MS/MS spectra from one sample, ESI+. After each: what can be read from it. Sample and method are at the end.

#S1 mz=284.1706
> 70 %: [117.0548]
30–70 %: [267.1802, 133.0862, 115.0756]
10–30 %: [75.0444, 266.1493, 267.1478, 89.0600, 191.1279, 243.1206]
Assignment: Low-mass fragments fit 133.0862 C6H13O3+, 89.0600 C4H9O2+, 75.0444 C3H7O2+. Possible markers: 133.0862 (polyethylene glycol unit), 89.0600 (polyethylene glycol unit). Observed at 3.4 min.

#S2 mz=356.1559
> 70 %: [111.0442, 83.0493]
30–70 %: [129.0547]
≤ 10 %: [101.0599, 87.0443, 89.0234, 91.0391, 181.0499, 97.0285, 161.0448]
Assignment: Likely formula C13H22O10 ([M+NH4]+, ion C13H26NO10+). Observed at 3.5 min.

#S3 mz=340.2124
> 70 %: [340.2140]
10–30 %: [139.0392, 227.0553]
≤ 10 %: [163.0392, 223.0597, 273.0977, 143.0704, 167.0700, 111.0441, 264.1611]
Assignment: Best ion formula, uncertain: C18H30NO5+. Observed at 3.4 min.

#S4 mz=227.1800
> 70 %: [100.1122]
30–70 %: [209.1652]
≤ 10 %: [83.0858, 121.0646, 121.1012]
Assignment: Low-mass fragments fit 83.0858 C6H11+. Observed at 3.5 min.

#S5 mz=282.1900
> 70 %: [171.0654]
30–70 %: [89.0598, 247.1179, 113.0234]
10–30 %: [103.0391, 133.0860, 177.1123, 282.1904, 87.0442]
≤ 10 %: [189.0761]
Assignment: Likely formula C12H24O6 ([M+NH4]+, ion C12H28NO6+). Observed at 3.6 min.
Ranked candidates for C12H24O6 [M+NH4]+: 18-Crown-6, C1COCCOCCOCCOCCOCCO1: 13%; something else: 87%

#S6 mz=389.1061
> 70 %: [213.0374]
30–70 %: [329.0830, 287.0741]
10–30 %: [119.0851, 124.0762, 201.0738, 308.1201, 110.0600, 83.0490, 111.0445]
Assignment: Low-mass fragments fit 124.0762 C7H10NO+, 111.0445 C6H7O2+, 110.0600 C6H8NO+, 83.0490 C5H7O+. Observed at 3.4 min.

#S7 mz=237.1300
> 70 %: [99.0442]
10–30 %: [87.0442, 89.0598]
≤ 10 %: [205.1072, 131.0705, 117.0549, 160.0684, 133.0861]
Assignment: Not annotated. Observed at 3.4 min.

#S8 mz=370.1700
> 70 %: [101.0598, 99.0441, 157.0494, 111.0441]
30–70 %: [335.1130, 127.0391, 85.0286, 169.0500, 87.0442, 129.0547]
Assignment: Best ion formula, uncertain: C14H28NO10+. A better scan would help confirm this. Observed at 3.5 min.

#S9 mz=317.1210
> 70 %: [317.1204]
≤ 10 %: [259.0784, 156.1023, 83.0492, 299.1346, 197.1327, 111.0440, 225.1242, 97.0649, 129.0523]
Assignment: Likely formula C12H22O8 ([M+Na]+, ion C12H22NaO8+). This ion alone may not settle the call. Observed at 3.4 min.

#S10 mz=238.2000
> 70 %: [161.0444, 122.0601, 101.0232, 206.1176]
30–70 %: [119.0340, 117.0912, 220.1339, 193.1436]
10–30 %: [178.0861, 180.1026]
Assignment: No annotation. Observed at 3.4 min.

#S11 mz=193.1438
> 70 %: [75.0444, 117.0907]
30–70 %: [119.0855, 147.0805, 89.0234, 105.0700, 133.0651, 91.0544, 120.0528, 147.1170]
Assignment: Main product ions: 117.0907 C6H13O2+, 89.0234 C3H5O3+, 75.0444 C3H7O2+. Likely formula C9H20O4 ([M+H]+, ion C9H21O4+). Observed at 3.5 min.

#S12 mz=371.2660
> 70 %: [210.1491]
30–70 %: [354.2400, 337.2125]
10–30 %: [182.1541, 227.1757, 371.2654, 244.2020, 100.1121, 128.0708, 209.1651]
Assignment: Mass differences fit NH3 to 354.2400. [M+H]+ of C18H34N4O4, probably N'-[6-[(6-amino-6-oxohexanoyl)amino]hexyl]hexanediamide, NC(=O)CCCCC(=O)NCCCCCCNC(=O)CCCCC(N)=O. Observed at 3.3 min.
Ranked candidates for C18H34N4O4 [M+H]+: N'-[6-[(6-amino-6-oxohexanoyl)amino]hexyl]hexanediamide, NC(=O)CCCCC(=O)NCCCCCCNC(=O)CCCCC(N)=O: 76%; something else: 24%

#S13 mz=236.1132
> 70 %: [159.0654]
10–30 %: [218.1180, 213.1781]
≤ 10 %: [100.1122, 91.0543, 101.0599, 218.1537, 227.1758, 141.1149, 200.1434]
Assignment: Peaks explained: 159.0654 C7H11O4+, 101.0599 C5H9O2+, 91.0543 C7H7+. [M+NH4]+ of C9H14O6, probably triacetin, CC(=O)OCC(COC(C)=O)OC(C)=O. Observed at 3.5 min.
Ranked candidates for C9H14O6 [M+NH4]+: triacetin, CC(=O)OCC(COC(C)=O)OC(C)=O: 78%; 1,1-diacetyloxypropan-2-yl acetate, CC(=O)OC(C)C(OC(C)=O)OC(C)=O: 4%; something else: 18%

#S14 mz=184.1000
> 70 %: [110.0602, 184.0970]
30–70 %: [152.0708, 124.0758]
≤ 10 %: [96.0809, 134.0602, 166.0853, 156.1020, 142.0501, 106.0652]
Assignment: No confident match or formula. Observed at 3.6 min.

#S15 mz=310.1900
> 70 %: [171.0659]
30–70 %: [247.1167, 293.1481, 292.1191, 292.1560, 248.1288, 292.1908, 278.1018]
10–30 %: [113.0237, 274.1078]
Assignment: Not annotated. Observed at 3.6 min.

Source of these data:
Source given for the study: environmental samples
Mass spectrometer: Q Exactive
Preparation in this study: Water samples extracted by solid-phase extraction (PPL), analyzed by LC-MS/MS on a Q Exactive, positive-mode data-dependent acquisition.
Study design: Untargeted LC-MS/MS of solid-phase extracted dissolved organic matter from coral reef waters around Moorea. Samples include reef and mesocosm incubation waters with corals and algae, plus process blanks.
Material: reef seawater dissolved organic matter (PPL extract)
Setting: coral reef, Moorea
Extract: solid-phase extraction (PPL)
Project: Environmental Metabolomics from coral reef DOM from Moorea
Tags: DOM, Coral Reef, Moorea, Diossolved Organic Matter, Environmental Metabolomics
